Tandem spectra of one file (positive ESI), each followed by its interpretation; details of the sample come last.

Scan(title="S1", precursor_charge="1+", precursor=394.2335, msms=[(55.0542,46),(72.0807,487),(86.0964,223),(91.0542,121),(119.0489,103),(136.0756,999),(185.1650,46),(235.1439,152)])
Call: Tentatively Tyr-Val-Leu, CC(C)CC(NC(=O)C(NC(=O)C(N)Cc1ccc(O)cc1)C(C)C)C(=O)O or a related isomer (C20H31N3O5, [M+H]+). Confidence 0.52. RT 190 s. CE 50.
Structure candidates for C20H31N3O5 [M+H]+, most likely first: Tyr-Val-Leu, CC(C)CC(NC(=O)C(NC(=O)C(N)Cc1ccc(O)cc1)C(C)C)C(=O)O, p=0.25 | Tyr-Val-Ile, CCC(C)C(NC(=O)C(NC(=O)C(N)Cc1ccc(O)cc1)C(C)C)C(=O)O, p=0.07 | none of these, p=0.68
Fragment ions: 55.0542 = C4H7+ | 72.0807 = C4H10N+ | 86.0964 = C5H12N+ | 91.0542 = C7H7+ | 119.0489 = C8H7O+ | 136.0756 = C8H10NO+ | 185.1650 = C10H21N2O+ | 235.1439 = C13H19N2O2+

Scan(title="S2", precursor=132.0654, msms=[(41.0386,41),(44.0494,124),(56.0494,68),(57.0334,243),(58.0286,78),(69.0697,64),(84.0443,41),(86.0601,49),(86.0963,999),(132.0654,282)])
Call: Composition C5H10NO3+; not identified further. Much of the strong signal is not assigned to this ion. The spectrum may be mixed. RT 190 s. CE 50.

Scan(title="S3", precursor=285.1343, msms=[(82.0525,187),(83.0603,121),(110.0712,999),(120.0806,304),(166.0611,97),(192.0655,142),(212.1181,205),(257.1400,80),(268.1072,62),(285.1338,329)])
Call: Likely CYCLO(-HIS-PHE), O=C1NC(Cc2cnc[nH]2)C(=O)NC1Cc1ccccc1 or a close isomer (C15H16N4O2, [M+H]+). Class: Carboxylic acids and derivatives. Confidence 0.70. RT 190 s. CE 50.
Structure candidates, most likely first: CYCLO(-HIS-PHE), O=C1NC(Cc2cnc[nH]2)C(=O)NC1Cc1ccccc1 as [M+H]+, p=0.70 | Phe-his, NC(Cc1ccccc1)C(=O)NC(Cc1cnc[nH]1)C(=O)O as [M+H-H2O]+, p=0.09 | none of these, p=0.21
Fragment ions: 83.0603 = C4H7N2+ | 110.0712 = C5H8N3+ | 120.0806 = C8H10N+ | 166.0611 = C7H8N3O2+ | 212.1181 = C13H14N3+ (C2H3NO2 lost) | 257.1400 = C14H17N4O+ (CO lost) | 268.1072 = C15H14N3O2+ (NH3 lost) | 285.1338 = C15H17N4O2+ (precursor)

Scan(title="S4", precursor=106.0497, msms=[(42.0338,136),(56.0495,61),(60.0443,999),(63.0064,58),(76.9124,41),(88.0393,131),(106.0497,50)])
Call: Tentatively SERINE, NC(CO)C(=O)O or a related isomer (C3H7NO3, [M+H]+). Class: Carboxylic acids and derivatives. Confidence 0.52. RT 189 s. CE 50.
Structure candidates for C3H7NO3 [M+H]+, most likely first: SERINE, NC(CO)C(=O)O, p=0.42 | none of these, p=0.58
Fragment ions: 42.0338 = C2H4N+ (CH2O2 + H2O lost) | 60.0443 = C2H6NO+ (CH2O2 lost) | 88.0393 = C3H6NO2+ (H2O lost) | 106.0497 = C3H8NO3+ (precursor)

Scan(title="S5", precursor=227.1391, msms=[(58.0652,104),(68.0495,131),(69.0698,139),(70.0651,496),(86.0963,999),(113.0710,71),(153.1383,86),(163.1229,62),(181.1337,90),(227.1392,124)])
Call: Likely formula C11H18N2O3 ([M+H]+, ion C11H19N2O3+). Class: Carboxylic acids and derivatives. Confidence 0.89. The spectrum may be mixed. RT 189 s. CE 50.
Structure candidates for C11H18N2O3 [M+H]+, most likely first: CCC(C)C1NC(=O)C2C(O)CCN2C1=O, p=0.08 | CCC(C)C1NC(=O)C2CCC(O)N2C1=O, p=0.05 | cyclo(2-Hydroxy-Pro-Leu), CC(C)CC1NC(=O)C2(O)CCCN2C1=O, p=0.04 | Staphyloamide A, CCC(C)C1NC(=O)C2(O)CCCN2C1=O, p=0.04 | CC(C)CC1NC(=O)C2C(O)CCN2C1=O, p=0.03 | none of these, p=0.76
Fragment ions: 58.0652 = C3H8N+ | 68.0495 = C4H6N+ | 69.0698 = C5H9+ | 70.0651 = C4H8N+ | 86.0963 = C5H12N+ | 113.0710 = C5H9N2O+ | 153.1383 = C9H17N2+ (C2H2O3 lost) | 163.1229 = C10H15N2+ (CH2O2 + H2O lost) | 181.1337 = C10H17N2O+ (CH2O2 lost) | 227.1392 = C11H19N2O3+ (precursor)

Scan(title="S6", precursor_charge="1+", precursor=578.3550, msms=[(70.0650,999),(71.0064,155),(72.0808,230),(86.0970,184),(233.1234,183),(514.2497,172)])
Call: Small ions: 72.0808 C4H10N+, 70.0650 C4H8N+. RT 189 s. CE 50.

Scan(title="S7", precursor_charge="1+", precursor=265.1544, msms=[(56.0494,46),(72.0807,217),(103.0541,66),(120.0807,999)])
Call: Likely Phenylalanylvaline, CC(C)C(NC(=O)C(N)Cc1ccccc1)C(=O)O or a close isomer (C14H20N2O3, [M+H]+). Class: Carboxylic acids and derivatives. Confidence 0.79. RT 189 s. CE 50.
Structure candidates for C14H20N2O3 [M+H]+, most likely first: Phenylalanylvaline, CC(C)C(NC(=O)C(N)Cc1ccccc1)C(=O)O, p=0.79 | none of these, p=0.21
Fragment ions: 56.0494 = C3H6N+ | 72.0807 = C4H10N+ | 103.0541 = C8H7+ | 120.0807 = C8H10N+

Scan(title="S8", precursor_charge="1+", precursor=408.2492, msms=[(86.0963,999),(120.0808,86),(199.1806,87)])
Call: Tentatively Leu-Ile-Tyr, CCC(C)C(NC(=O)C(N)CC(C)C)C(=O)NC(Cc1ccc(O)cc1)C(=O)O or a related isomer (C21H33N3O5, [M+H]+). Class: Polypeptides. Confidence 0.52. RT 189 s. CE 50.
Structure candidates for C21H33N3O5 [M+H]+, most likely first: Leu-Leu-Tyr, CC(C)CC(N)C(=O)NC(CC(C)C)C(=O)NC(Cc1ccc(O)cc1)C(=O)O, p=0.16 | Ile-Leu-Tyr, CCC(C)C(N)C(=O)NC(CC(C)C)C(=O)NC(Cc1ccc(O)cc1)C(=O)O, p=0.09 | Leu-Ile-Tyr, CCC(C)C(NC(=O)C(N)CC(C)C)C(=O)NC(Cc1ccc(O)cc1)C(=O)O, p=0.06 | Ile-Ile-Tyr, CCC(C)C(N)C(=O)NC(C(=O)NC(Cc1ccc(O)cc1)C(=O)O)C(C)CC, p=0.04 | none of these, p=0.65
Fragment ions: 86.0963 = C5H12N+ | 120.0808 = C8H10N+ | 199.1806 = C11H23N2O+

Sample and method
Sample origin: Escherichia coli
Mass spectrometer: Thermo Orbitrap Exploris 240
Sample: material: culture supernatant; dose: 4x MIC; strain: clinical isolate; time: 0 h
Dataset: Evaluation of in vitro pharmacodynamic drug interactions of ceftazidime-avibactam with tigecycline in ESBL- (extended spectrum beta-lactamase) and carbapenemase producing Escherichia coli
